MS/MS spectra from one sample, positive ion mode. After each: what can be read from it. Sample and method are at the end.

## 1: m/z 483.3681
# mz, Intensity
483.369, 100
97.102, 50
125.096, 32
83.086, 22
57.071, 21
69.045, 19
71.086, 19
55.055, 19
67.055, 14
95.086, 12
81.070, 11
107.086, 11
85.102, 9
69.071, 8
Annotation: Small ions: 125.096 C8H13O+, 107.086 C8H11+, 97.102 C7H13+, 95.086 C7H11+, 85.102 C6H13+, 83.086 C6H11+, 81.070 C6H9+, 71.086 C5H11+, 69.045 C3H5N2+. Ranked ion formulas (unconfirmed): C28H51O6+ (score 0.49, explains 65%). Collision energy 27.5.

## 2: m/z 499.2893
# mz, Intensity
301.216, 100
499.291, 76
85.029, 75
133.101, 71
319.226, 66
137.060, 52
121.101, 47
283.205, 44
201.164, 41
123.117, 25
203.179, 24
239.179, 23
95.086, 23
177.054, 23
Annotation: Best ion formula, uncertain: C26H43O9+. Estimated probability 0.82. Collision energy 27.5.
Fragment ions: m/z 85.029 C4H5O2+; m/z 95.086 C7H11+; m/z 121.101 C9H13+; m/z 123.117 C9H15+; m/z 133.101 C10H13+; m/z 137.060 C8H9O2+; m/z 177.054 C10H9O3+; m/z 201.164 C15H21+; m/z 203.179 C15H23+; m/z 239.179 C18H23+; m/z 301.216 C20H29O2+; m/z 319.226 C20H31O3+; m/z 499.291 C26H43O9+ precursor

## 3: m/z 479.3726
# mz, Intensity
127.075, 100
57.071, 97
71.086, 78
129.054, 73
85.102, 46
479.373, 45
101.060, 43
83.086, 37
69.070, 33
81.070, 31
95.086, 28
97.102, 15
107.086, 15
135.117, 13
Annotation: Small ions: 135.117 C10H15+, 129.054 C6H9O3+, 127.075 C7H11O2+, 107.086 C8H11+, 101.060 C5H9O2+, 97.102 C7H13+, 95.086 C7H11+, 85.102 C6H13+, 83.086 C6H11+, 81.070 C6H9+, 71.086 C5H11+, 69.070 C5H9+. Collision energy 27.5.

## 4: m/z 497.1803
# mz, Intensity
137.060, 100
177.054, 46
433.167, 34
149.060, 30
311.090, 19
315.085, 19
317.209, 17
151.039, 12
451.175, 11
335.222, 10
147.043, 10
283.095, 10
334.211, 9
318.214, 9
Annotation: C27H29O9+; most likely C27H28O9 as [M+H]+. No structure assigned. Estimated probability 0.84. Collision energy 27.5.
Fragment ions: m/z 137.060 C8H9O2+; m/z 147.043 C9H7O2+; m/z 149.060 C9H9O2+; m/z 151.039 C8H7O3+; m/z 177.054 C10H9O3+; m/z 451.175 C26H27O7+ (loss of CH2O2)

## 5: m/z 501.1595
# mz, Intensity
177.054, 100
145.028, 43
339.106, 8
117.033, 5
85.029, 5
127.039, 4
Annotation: C22H29O13+; most likely C22H30O14 as [M+H-H2O]+. No structure assigned. Estimated probability 0.86. Collision energy 27.5.
Fragment ions: m/z 85.029 C4H5O2+; m/z 117.033 C8H5O+; m/z 127.039 C6H7O3+; m/z 145.028 C9H5O2+; m/z 177.054 C10H9O3+
Structure candidates for C22H30O14 [M+H-H2O]+, most likely first: Sibiricose A5, COc1cc(C=CC(=O)OC2C(O)C(CO)OC2(CO)OC2OC(CO)C(O)C(O)C2O)ccc1O: 0.08; Arillatose B, COc1cc(C=CC(=O)OCC2OC(OC3(CO)OC(CO)C(O)C3O)C(O)C(O)C2O)ccc1O: 0.06; something else: 0.86

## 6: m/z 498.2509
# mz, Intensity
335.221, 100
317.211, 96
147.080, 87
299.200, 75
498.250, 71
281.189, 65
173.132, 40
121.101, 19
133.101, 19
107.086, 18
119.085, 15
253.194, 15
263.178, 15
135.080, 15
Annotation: Best ion formula, uncertain: C25H40NO7S+. Estimated probability 0.55. Collision energy 27.5.
Fragment ions: m/z 107.086 C8H11+; m/z 119.085 C9H11+; m/z 121.101 C9H13+; m/z 133.101 C10H13+; m/z 135.080 C9H11O+; m/z 147.080 C10H11O+; m/z 173.132 C13H17+; m/z 253.194 C19H25+; m/z 281.189 C20H25O+; m/z 299.200 C20H27O2+; m/z 317.211 C20H29O3+; m/z 335.221 C20H31O4+; m/z 498.250 C25H40NO7S+ precursor

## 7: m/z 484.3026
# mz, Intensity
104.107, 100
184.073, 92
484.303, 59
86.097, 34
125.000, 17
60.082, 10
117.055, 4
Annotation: A weak lead: LPC 14:0;O, C22H46NO8P, [M+H]+. Estimated probability 0.94. Collision energy 27.5.
Fragment ions: m/z 60.082 C3H10N+; m/z 86.097 C5H12N+; m/z 104.107 C5H14NO+; m/z 117.055 C5H9O3+; m/z 125.000 C2H6O4P+; m/z 184.073 C5H15NO4P+; m/z 484.303 C22H47NO8P+ precursor

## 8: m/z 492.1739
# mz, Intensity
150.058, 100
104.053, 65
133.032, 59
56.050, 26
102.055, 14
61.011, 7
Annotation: Small ions: 102.055 C4H8NO2+. Ranked ion formulas (unconfirmed): C17H34NO13S+ (score 0.08, explains 84%). Collision energy 27.5.

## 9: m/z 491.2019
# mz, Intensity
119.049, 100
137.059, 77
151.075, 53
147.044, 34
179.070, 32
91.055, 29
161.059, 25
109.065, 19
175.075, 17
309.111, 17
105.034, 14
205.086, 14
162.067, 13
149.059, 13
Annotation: Small ions: 109.065 C7H9O+, 91.055 C7H7+. Often a marker: 91.055 (benzyl or tropylium); isomers are possible. Ranked ion formulas (unconfirmed): C24H31N2O9+ (score 0.45, explains 96%); C22H36O10P+ (score 0.11, explains 96%). Collision energy 27.5.

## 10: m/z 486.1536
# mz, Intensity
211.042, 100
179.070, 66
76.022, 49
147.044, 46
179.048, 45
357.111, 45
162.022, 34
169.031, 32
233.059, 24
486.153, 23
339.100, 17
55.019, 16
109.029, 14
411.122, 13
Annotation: Best ion formula, uncertain: C20H28N3O9S+. Class: Carboxylic acids and derivatives. Estimated probability 0.60. Collision energy 27.5.
Fragment ions: m/z 55.019 C3H3O+; m/z 76.022 C2H6NS+; m/z 109.029 C6H5O2+; m/z 147.044 C9H7O2+; m/z 162.022 C5H8NO3S+; m/z 169.031 C8H9O2S+; m/z 179.070 C10H11O3+; m/z 211.042 C10H11O3S+; m/z 357.111 C15H21N2O6S+; m/z 411.122 C18H23N2O7S+ (loss of C2H5NO2); m/z 486.153 C20H28N3O9S+ precursor
Structure candidates for C20H27N3O9S [M+H]+, most likely first: COc1ccc(C(CC=O)SCC(NC(=O)CCC(N)C(=O)O)C(=O)NCC(=O)O)c(O)c1: 0.15; NC(CCC(=O)NC(CSC(CO)Cc1ccc2c(c1)OCO2)C(=O)NCC(=O)O)C(=O)O: 0.08; something else: 0.77

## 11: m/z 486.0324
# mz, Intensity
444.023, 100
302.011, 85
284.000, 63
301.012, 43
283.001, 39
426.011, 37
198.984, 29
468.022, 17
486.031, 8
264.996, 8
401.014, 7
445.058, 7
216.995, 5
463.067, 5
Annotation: Mass differences fit H2O to 468.022, C2H2O to 444.023, C2H4O2 to 426.011. Ranked ion formulas (unconfirmed): C18H21BrN3O6S+ (score 0.10, explains 91%). Collision energy 27.5.

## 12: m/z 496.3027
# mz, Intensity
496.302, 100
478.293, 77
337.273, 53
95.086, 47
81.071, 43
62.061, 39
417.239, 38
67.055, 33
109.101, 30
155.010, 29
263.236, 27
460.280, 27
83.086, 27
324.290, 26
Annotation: Best ion formula, uncertain: C23H47NO8P+. Estimated probability 0.77. Collision energy 27.5.
Fragment ions: m/z 62.061 C2H8NO+; m/z 67.055 C5H7+; m/z 81.071 C6H9+; m/z 83.086 C6H11+; m/z 95.086 C7H11+; m/z 109.101 C8H13+; m/z 155.010 C3H8O5P+; m/z 263.236 C18H31O+; m/z 324.290 C20H38NO2+; m/z 337.273 C21H37O3+; m/z 417.239 C21H38O6P+ (loss of C2H9NO2); m/z 478.293 C23H45NO7P+ (loss of H2O); m/z 496.302 C23H47NO8P+ precursor

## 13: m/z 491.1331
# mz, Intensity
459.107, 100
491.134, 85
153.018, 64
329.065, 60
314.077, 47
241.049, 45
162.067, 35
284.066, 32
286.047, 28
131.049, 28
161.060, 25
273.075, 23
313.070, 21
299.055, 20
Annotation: Best ion formula, uncertain: C27H23O9+. Estimated probability 0.63. Collision energy 27.5.
Fragment ions: m/z 131.049 C9H7O+; m/z 153.018 C7H5O4+; m/z 161.060 C10H9O2+; m/z 162.067 C10H10O2+•; m/z 241.049 C14H9O4+; m/z 273.075 C15H13O5+; m/z 286.047 C15H10O6+•; m/z 299.055 C16H11O6+; m/z 313.070 C17H13O6+; m/z 329.065 C17H13O7+; m/z 459.107 C26H19O8+ (loss of CH4O); m/z 491.134 C27H23O9+ precursor

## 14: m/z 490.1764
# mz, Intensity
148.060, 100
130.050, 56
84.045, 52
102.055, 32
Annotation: Reads as magnesium adduct ion (MgC17H30N4O11+). Estimated probability 0.56. Collision energy 27.5.

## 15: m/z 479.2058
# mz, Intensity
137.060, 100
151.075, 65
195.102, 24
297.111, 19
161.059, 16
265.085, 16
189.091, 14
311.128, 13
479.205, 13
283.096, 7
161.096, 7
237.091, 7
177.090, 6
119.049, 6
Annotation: Best ion formula, uncertain: C28H31O7+. Estimated probability 0.81. Collision energy 27.5.
Fragment ions: m/z 119.049 C8H7O+; m/z 137.060 C8H9O2+; m/z 151.075 C9H11O2+; m/z 161.059 C10H9O2+; m/z 161.096 C11H13O+; m/z 177.090 C11H13O2+; m/z 189.091 C12H13O2+; m/z 195.102 C11H15O3+; m/z 237.091 C16H13O2+; m/z 265.085 C17H13O3+; m/z 283.096 C17H15O4+; m/z 311.128 C19H19O4+; m/z 479.205 C28H31O7+ precursor

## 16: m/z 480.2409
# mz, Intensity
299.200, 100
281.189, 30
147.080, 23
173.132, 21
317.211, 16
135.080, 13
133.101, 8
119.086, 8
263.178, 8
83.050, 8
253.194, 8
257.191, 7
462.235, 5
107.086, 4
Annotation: Best ion formula, uncertain: C25H38NO6S+. Estimated probability 0.78. Collision energy 27.5.
Fragment ions: m/z 83.050 C5H7O+; m/z 107.086 C8H11+; m/z 119.086 C9H11+; m/z 133.101 C10H13+; m/z 135.080 C9H11O+; m/z 147.080 C10H11O+; m/z 173.132 C13H17+; m/z 257.191 C18H25O+; m/z 281.189 C20H25O+; m/z 299.200 C20H27O2+; m/z 317.211 C20H29O3+

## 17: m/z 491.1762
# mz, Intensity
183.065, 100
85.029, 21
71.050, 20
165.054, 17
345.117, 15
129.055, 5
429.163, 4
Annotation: [M+H]+ of C21H30O13; a weak lead is COc1cc(OC2OC(COC3OC(C)C(O)C(O)C3O)C(O)C(O)C2O)cc(O)c1C(C)=O or something close to it. Class: Organooxygen compounds. Estimated probability 0.51. Collision energy 27.5.
Fragment ions: m/z 71.050 C4H7O+; m/z 85.029 C4H5O2+; m/z 129.055 C6H9O3+; m/z 165.054 C9H9O3+; m/z 183.065 C9H11O4+; m/z 345.117 C15H21O9+
Structure candidates for C21H30O13 [M+H]+, most likely first: COc1cc(O)c(C(C)=O)c(OC2OC(COC3OC(C)C(O)C(O)C3O)C(O)C(O)C2O)c1: 0.06; COc1cc(OC2OC(COC3OC(C)C(O)C(O)C3O)C(O)C(O)C2O)cc(O)c1C(C)=O: 0.05; something else: 0.89

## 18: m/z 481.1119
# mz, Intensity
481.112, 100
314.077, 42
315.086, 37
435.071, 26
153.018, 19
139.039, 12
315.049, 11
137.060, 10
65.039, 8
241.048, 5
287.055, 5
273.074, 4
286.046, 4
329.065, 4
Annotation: C25H21O10+; most likely C25H20O10 as [M+H]+. No structure assigned. Estimated probability 0.83. Collision energy 27.5.
Fragment ions: m/z 65.039 C5H5+; m/z 137.060 C8H9O2+; m/z 139.039 C7H7O3+; m/z 153.018 C7H5O4+; m/z 287.055 C15H11O6+; m/z 314.077 C17H14O6+•; m/z 315.049 C16H11O7+; m/z 315.086 C17H15O6+; m/z 329.065 C17H13O7+; m/z 435.071 C23H15O9+ (loss of C2H6O); m/z 481.112 C25H21O10+ precursor

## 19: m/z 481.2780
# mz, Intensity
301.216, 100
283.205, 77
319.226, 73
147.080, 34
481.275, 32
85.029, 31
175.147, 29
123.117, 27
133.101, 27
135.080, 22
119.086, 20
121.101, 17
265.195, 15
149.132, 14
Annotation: C26H41O8+; most likely C26H40O8 as [M+H]+. No structure assigned. Estimated probability 0.82. Collision energy 27.5.
Fragment ions: m/z 85.029 C4H5O2+; m/z 119.086 C9H11+; m/z 121.101 C9H13+; m/z 123.117 C9H15+; m/z 133.101 C10H13+; m/z 135.080 C9H11O+; m/z 147.080 C10H11O+; m/z 149.132 C11H17+; m/z 175.147 C13H19+; m/z 283.205 C20H27O+; m/z 301.216 C20H29O2+; m/z 319.226 C20H31O3+; m/z 481.275 C26H41O8+ precursor

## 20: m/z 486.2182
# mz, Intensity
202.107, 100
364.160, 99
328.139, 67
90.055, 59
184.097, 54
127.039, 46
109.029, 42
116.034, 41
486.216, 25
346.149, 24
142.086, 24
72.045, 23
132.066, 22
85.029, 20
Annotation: C19H36NO13+; most likely C19H35NO13 as [M+H]+. No structure assigned. Estimated probability 0.85. Collision energy 27.5.
Fragment ions: m/z 72.045 C3H6NO+; m/z 85.029 C4H5O2+; m/z 90.055 C3H8NO2+; m/z 109.029 C6H5O2+; m/z 116.034 C4H6NO3+; m/z 127.039 C6H7O3+; m/z 132.066 C5H10NO3+; m/z 142.086 C7H12NO2+; m/z 184.097 C9H14NO3+; m/z 202.107 C9H16NO4+; m/z 364.160 C15H26NO9+; m/z 486.216 C19H36NO13+ precursor

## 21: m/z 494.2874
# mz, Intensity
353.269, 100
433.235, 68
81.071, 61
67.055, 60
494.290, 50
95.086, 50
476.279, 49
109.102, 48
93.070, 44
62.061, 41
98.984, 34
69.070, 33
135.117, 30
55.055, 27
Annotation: Likely the lipid PE 18:1 (C23H44NO8P, [M+H]+). Estimated probability 0.85. Collision energy 27.5.
Fragment ions: m/z 55.055 C4H7+; m/z 62.061 C2H8NO+; m/z 67.055 C5H7+; m/z 69.070 C5H9+; m/z 81.071 C6H9+; m/z 93.070 C7H9+; m/z 95.086 C7H11+; m/z 98.984 H4O4P+; m/z 109.102 C8H13+; m/z 135.117 C10H15+; m/z 353.269 C21H37O4+; m/z 433.235 C21H38O7P+ (loss of C2H7NO); m/z 476.279 C23H43NO7P+ (loss of H2O); m/z 494.290 C23H45NO8P+ precursor

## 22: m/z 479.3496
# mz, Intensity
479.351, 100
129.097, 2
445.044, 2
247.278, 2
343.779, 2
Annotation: Best ion formula, uncertain: C30H48NaO3+. Collision energy 27.5.

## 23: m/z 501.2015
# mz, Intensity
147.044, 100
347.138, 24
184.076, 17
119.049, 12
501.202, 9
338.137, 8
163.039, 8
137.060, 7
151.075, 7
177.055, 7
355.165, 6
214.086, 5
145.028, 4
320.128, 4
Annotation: C29H29N2O6+; most likely C29H28N2O6 as [M+H]+. No structure assigned. Estimated probability 0.72. Collision energy 27.5.
Fragment ions: m/z 119.049 C8H7O+; m/z 137.060 C8H9O2+; m/z 145.028 C9H5O2+; m/z 147.044 C9H7O2+; m/z 151.075 C9H11O2+; m/z 163.039 C9H7O3+; m/z 177.055 C10H9O3+; m/z 184.076 C12H10NO+; m/z 214.086 C13H12NO2+; m/z 320.128 C20H18NO3+; m/z 347.138 C21H19N2O3+; m/z 355.165 C20H23N2O4+; m/z 501.202 C29H29N2O6+ precursor

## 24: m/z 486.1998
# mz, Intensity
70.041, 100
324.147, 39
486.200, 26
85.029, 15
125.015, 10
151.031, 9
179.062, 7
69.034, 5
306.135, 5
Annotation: [M+H]+ of C22H32ClN3O7; a weak lead is CC(C)(COC1OC(CO)C(O)C(O)C1O)C(O)(CCc1ccc(Cl)cc1)Cn1cncn1 or something close to it. Class: Fatty Acyls. Estimated probability 0.64. Collision energy 27.5.
Fragment ions: m/z 69.034 C4H5O+; m/z 85.029 C4H5O2+; m/z 125.015 C7H6Cl+; m/z 151.031 C9H8Cl+; m/z 179.062 C11H12Cl+; m/z 324.147 C16H23ClN3O2+; m/z 486.200 C22H33ClN3O7+ precursor
Structure candidates for C22H32ClN3O7 [M+H]+, most likely first: CC(C)(COC1OC(CO)C(O)C(O)C1O)C(O)(CCc1ccc(Cl)cc1)Cn1cncn1: 0.64; CC(C)(CO)C(CCc1ccc(Cl)cc1)(Cn1cncn1)OC1OC(CO)C(O)C(O)C1O (in silico): 0.04; something else: 0.32

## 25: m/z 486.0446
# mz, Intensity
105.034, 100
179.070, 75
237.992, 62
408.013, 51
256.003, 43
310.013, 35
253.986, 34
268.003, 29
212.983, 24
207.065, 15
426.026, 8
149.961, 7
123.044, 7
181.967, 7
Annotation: Mass differences fit C6H8O6 to 310.013. Small ions: 123.044 C7H7O2+. Collision energy 27.5.

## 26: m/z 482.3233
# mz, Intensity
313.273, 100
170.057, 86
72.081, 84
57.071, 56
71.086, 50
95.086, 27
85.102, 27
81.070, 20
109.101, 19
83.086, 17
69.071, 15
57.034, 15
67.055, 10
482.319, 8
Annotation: [M+H]+ of C23H48NO7P; a weak lead is CCCCCCCCCCCCCC(=O)OC(COCCCC)COP(=O)(O)OCCN or something close to it. Class: Glycerophospholipids. Estimated probability 0.52. Collision energy 27.5.
Fragment ions: m/z 57.034 C3H5O+; m/z 57.071 C4H9+; m/z 67.055 C5H7+; m/z 69.071 C5H9+; m/z 71.086 C5H11+; m/z 72.081 C4H10N+; m/z 81.070 C6H9+; m/z 83.086 C6H11+; m/z 85.102 C6H13+; m/z 95.086 C7H11+; m/z 109.101 C8H13+; m/z 170.057 C4H13NO4P+; m/z 313.273 C19H37O3+; m/z 482.319 C23H49NO7P+ precursor

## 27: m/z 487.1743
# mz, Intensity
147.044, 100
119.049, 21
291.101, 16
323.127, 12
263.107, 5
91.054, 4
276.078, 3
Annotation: C29H27O7+; most likely C29H26O7 as [M+H]+. No structure assigned. Estimated probability 0.74. Collision energy 27.5.
Fragment ions: m/z 91.054 C7H7+; m/z 119.049 C8H7O+; m/z 147.044 C9H7O2+; m/z 263.107 C18H15O2+; m/z 291.101 C19H15O3+; m/z 323.127 C20H19O4+

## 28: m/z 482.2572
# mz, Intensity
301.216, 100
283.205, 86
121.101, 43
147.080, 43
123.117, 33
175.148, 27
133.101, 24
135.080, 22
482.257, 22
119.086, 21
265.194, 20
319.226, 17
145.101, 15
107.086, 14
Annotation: Ranked ion formulas (unconfirmed): C25H40NO6S+ (score 0.82, explains 95%). If C25H40NO6S+: fragment formulas: 319.226 C20H31O3+, 301.216 C20H29O2+, 283.205 C20H27O+, 175.148 C13H19+, 147.080 C10H11O+, 145.101 C11H13+, 135.080 C9H11O+, 133.101 C10H13+, 123.117 C9H15+, 121.101 C9H13+, 119.086 C9H11+, 107.086 C8H11+. Collision energy 27.5.

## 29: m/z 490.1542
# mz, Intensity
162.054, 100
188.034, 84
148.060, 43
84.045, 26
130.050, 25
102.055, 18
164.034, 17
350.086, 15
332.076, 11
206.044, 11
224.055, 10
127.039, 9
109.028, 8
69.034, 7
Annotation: Ranked ion formulas (unconfirmed): C20H28NO13+ (score 0.82, explains 96%). If C20H28NO13+: assigned ions: 224.055 C10H10NO5+, 206.044 C10H8NO4+, 188.034 C10H6NO3+, 164.034 C8H6NO3+, 162.054 C9H8NO2+, 127.039 C6H7O3+, 109.028 C6H5O2+, 69.034 C4H5O+. Collision energy 27.5.

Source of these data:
Species named by the depositors: Oryza sativa
Mass spectrometer: Q Exactive
Project: Reference metabolome of Oryza sativa, several tissues, redundant spectra removed
